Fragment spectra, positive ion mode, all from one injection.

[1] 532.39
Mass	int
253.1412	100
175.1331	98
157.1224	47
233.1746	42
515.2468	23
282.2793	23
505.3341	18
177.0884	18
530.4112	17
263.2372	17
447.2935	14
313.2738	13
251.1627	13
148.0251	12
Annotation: Formula: undetermined. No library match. tR 2219 s.

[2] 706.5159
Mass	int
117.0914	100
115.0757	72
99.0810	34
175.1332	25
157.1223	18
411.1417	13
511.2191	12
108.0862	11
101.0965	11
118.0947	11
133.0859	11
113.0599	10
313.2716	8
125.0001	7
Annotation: Fragments with one fitting formula: 117.0914 C6H13O2+, 115.0757 C6H11O2+, 113.0599 C6H9O2+, 101.0965 C6H13O+, 99.0810 C6H11O+. Formula: undetermined. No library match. tR 2219 s.

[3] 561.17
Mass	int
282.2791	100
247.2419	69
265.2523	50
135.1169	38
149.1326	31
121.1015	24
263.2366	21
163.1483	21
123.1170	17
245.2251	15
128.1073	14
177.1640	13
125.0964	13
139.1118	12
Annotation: Fragments with one fitting formula: 163.1483 C12H19+, 149.1326 C11H17+, 135.1169 C10H15+, 128.1073 C7H14NO+, 125.0964 C8H13O+, 123.1170 C9H15+, 121.1015 C9H13+. Formula: undetermined. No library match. tR 2220 s.

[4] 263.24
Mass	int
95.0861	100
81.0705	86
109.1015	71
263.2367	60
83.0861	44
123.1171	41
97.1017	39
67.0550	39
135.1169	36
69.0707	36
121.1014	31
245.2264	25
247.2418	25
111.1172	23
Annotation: Formula: undetermined. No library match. tR 2220 s.

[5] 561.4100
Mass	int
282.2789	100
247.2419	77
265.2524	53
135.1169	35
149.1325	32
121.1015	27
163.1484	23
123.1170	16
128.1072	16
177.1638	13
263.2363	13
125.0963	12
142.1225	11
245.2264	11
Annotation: Fragments with one fitting formula: 163.1484 C12H19+, 135.1169 C10H15+, 128.1072 C7H14NO+, 125.0963 C8H13O+, 123.1170 C9H15+, 121.1015 C9H13+. Formula: undetermined. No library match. tR 2220 s.

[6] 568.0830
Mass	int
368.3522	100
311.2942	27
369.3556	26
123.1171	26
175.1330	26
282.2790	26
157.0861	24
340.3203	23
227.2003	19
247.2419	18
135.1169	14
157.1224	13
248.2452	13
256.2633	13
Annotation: Fragments with one fitting formula: 135.1169 C10H15+, 123.1171 C9H15+. Formula: undetermined. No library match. tR 2220 s.

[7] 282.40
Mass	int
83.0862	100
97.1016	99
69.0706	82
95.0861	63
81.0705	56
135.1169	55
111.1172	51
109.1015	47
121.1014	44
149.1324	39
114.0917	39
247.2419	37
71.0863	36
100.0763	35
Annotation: Fragments with one fitting formula: 81.0705 C6H9+, 71.0863 C5H11+, 69.0706 C5H9+. Formula: undetermined. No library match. tR 2220 s.

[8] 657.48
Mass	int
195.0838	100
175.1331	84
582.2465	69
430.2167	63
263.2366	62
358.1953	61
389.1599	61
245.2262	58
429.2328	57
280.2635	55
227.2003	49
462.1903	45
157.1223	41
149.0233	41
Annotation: Formula: undetermined. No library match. tR 2221 s.

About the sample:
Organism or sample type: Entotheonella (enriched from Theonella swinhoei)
Instrument: Q Exactive
Preparation in this study: Whole sponge extracts and extracts of Entotheonella-enriched cell fractions from differential centrifugation; UPLC-MS/MS or nanoLC-MS/MS on a Q Exactive.
Data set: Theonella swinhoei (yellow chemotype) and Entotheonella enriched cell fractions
